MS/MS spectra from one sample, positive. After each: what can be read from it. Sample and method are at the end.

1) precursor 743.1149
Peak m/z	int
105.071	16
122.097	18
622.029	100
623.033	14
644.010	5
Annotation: Low-mass fragments fit 122.097 C8H12N+, 105.071 C8H9+. Observed at 50 s.

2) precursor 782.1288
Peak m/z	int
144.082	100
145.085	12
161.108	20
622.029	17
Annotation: Low-mass fragments fit 161.108 C10H13N2+, 144.082 C10H10N+. Observed at 93 s.

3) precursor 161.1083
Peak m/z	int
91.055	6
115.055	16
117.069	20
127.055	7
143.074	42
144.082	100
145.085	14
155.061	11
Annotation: [M+H]+ of C10H12N2, probably Tryptamine, NCCc1c[nH]c2ccccc12. Class: Indoles and derivatives. (p = 0.83). Observed at 93 s.
Assigned peaks: 144.082: C10H10N+ (NH3 lost); 143.074: C10H9N+•; 115.055: C9H7+ (CH6N2 lost); 91.055: C7H7+ (C3H6N2 lost)
Structure candidates for C10H12N2 [M+H]+, most likely first: Tryptamine, NCCc1c[nH]c2ccccc12: 83%; something else: 17%

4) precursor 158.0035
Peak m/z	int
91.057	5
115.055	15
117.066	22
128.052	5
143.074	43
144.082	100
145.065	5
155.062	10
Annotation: No annotation. Observed at 95 s.

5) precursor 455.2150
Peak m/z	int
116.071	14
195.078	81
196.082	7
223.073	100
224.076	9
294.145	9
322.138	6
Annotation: Best ion formula, uncertain: C20H31N4O8+. The call may need more than this one scan. (p = 0.66). Observed at 120 s.
Assigned peaks: 294.145: C14H20N3O4+; 223.073: C10H11N2O4+; 195.078: C9H11N2O3+; 116.071: C5H10NO2+

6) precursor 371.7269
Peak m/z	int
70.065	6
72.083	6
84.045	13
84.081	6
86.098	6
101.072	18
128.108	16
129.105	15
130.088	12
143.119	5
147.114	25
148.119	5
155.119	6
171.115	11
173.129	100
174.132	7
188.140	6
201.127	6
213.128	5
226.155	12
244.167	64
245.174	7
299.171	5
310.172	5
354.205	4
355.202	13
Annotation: Low-mass fragments fit 155.119 C8H15N2O+, 130.088 C6H12NO2+, 101.072 C4H9N2O+, 84.081 C5H10N+, 84.045 C4H6NO+, 70.065 C4H8N+. Observed at 150 s.

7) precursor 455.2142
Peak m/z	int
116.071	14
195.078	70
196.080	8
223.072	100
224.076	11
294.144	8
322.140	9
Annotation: Best ion formula, uncertain: C20H31N4O8+. The call may need more than this one scan. (p = 0.60). Observed at 151 s.
Assigned peaks: 322.140: C15H20N3O5+; 223.072: C10H11N2O4+; 195.078: C9H11N2O3+; 116.071: C5H10NO2+

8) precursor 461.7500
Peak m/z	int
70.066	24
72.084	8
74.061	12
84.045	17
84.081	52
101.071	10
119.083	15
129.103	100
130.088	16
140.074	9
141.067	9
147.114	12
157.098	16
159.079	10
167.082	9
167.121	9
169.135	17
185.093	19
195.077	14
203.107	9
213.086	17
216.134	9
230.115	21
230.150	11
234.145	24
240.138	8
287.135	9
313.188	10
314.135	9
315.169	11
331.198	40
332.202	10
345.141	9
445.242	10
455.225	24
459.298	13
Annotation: Low-mass fragments fit 101.071 C4H9N2O+, 84.081 C5H10N+, 84.045 C4H6NO+, 74.061 C3H8NO+, 70.066 C4H8N+. Possible markers: 84.081 (lysine or pipecolate immonium), 84.045 (glutamate or glutamine fragment), 70.066 (proline immonium). Observed at 155 s.

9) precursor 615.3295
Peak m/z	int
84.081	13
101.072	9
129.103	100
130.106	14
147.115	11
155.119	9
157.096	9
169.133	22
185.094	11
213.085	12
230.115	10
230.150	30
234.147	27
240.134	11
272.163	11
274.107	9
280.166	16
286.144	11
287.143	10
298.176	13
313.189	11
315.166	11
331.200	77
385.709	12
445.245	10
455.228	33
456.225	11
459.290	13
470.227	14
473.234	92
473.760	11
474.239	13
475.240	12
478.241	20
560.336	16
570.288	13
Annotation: Low-mass fragments fit 155.119 C8H15N2O+, 101.072 C4H9N2O+, 84.081 C5H10N+. Observed at 155 s.

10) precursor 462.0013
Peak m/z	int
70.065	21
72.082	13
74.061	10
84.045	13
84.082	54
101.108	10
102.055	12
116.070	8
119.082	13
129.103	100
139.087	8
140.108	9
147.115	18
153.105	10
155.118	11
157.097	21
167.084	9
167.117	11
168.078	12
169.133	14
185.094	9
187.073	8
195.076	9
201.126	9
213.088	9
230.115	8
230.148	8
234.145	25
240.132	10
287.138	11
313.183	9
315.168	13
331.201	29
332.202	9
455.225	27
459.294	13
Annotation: Low-mass fragments fit 168.078 C7H10N3O2+, 140.108 C8H14NO+, 102.055 C4H8NO2+, 101.108 C5H13N2+, 84.082 C5H10N+, 84.045 C4H6NO+, 74.061 C3H8NO+, 72.082 C4H10N+, 70.065 C4H8N+. Possible markers: 84.082 (lysine or pipecolate immonium), 70.065 (proline immonium). Observed at 156 s.

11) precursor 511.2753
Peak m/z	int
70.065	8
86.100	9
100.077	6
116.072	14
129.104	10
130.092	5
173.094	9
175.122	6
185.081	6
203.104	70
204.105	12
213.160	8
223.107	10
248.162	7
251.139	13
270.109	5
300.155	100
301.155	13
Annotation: Low-mass fragments fit 116.072 C5H10NO2+, 100.077 C5H10NO+, 70.065 C4H8N+. Observed at 157 s.

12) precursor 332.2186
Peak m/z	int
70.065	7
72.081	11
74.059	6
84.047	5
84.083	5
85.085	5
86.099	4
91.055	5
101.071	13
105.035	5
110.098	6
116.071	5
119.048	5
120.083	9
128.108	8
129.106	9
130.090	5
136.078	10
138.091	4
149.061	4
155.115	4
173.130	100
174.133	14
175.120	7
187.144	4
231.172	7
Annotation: C15H30N3O5+; most likely C15H29N3O5 as [M+H]+. No structure assigned. (p = 0.94). Observed at 160 s.
Assigned peaks: 231.172: C11H23N2O3+; 173.130: C8H17N2O2+; 149.061: C9H9O2+; 128.108: C7H14NO+; 116.071: C5H10NO2+; 110.098: C7H12N+; 105.035: C7H5O+; 101.071: C4H9N2O+; 91.055: C7H7+; 72.081: C4H10N+; 70.065: C4H8N+
Structure candidates for C15H29N3O5 [M+H]+, most likely first: Thr-Val-Ile, CCC(C)C(NC(=O)C(NC(=O)C(N)C(C)O)C(C)C)C(=O)O: 22%; Thr-Val-Leu, CC(C)CC(NC(=O)C(NC(=O)C(N)C(C)O)C(C)C)C(=O)O: 12%; something else: 66%

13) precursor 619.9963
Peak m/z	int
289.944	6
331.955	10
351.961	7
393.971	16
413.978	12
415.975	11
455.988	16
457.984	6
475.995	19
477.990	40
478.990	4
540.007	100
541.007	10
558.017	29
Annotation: Reads as inorganic or metal-containing ion. (p = 0.80). Observed at 161 s.

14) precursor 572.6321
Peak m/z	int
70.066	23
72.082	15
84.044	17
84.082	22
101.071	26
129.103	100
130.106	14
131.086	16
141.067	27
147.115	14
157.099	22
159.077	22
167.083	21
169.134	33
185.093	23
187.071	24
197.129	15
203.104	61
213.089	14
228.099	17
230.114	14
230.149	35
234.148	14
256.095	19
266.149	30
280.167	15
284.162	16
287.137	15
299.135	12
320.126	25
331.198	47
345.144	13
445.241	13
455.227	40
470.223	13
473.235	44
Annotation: Low-mass fragments fit 159.077 C6H11N2O3+, 141.067 C6H9N2O2+, 131.086 C10H11+, 129.103 C6H13N2O+, 101.071 C4H9N2O+, 84.082 C5H10N+, 84.044 C4H6NO+, 70.066 C4H8N+. Possible markers: 84.082 (lysine or pipecolate immonium), 84.044 (glutamate or glutamine fragment), 70.066 (proline immonium). Observed at 161 s.

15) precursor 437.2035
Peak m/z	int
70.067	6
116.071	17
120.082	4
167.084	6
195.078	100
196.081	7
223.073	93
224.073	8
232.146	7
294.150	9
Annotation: Best ion formula, uncertain: C20H29N4O7+. (p = 0.58). Observed at 163 s.
Assigned peaks: 232.146: C13H18N3O+; 223.073: C10H11N2O4+; 195.078: C9H11N2O3+; 120.082: C8H10N+; 116.071: C5H10NO2+

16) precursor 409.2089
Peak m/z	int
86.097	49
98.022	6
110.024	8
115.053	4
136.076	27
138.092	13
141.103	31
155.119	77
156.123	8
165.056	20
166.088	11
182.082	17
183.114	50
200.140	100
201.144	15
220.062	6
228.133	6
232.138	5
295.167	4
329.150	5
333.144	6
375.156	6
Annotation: [M+H]+ of C19H28N4O6; a weak lead is Asn-Leu-Tyr, CC(C)CC(NC(=O)C(N)CC(N)=O)C(=O)NC(Cc1ccc(O)cc1)C(=O)O or something close to it. (p = 0.52). Observed at 164 s.
Assigned peaks: 329.150: C13H21N4O6+ (C6H8 lost); 295.167: C15H23N2O4+; 220.062: C11H10NO4+; 200.140: C9H18N3O2+; 183.114: C9H15N2O2+; 182.082: C9H12NO3+; 166.088: C9H12NO2+; 165.056: C9H9O3+; 155.119: C8H15N2O+; 141.103: C7H13N2O+; 138.092: C8H12NO+; 136.076: C8H10NO+; 110.024: C5H4NO2+; 86.097: C5H12N+
Structure candidates for C19H28N4O6 [M+H]+, most likely first: Asn-Leu-Tyr, CC(C)CC(NC(=O)C(N)CC(N)=O)C(=O)NC(Cc1ccc(O)cc1)C(=O)O: 42%; Asn-Ile-Tyr, CCC(C)C(NC(=O)C(N)CC(N)=O)C(=O)NC(Cc1ccc(O)cc1)C(=O)O: 10%; something else: 48%

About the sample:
Species: Acinonyx jubatus
Acquired on: maXis
Study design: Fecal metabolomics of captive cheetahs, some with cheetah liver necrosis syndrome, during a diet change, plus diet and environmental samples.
Material: feces
Health: healthy
Treatment: pre-transition diet
Dataset: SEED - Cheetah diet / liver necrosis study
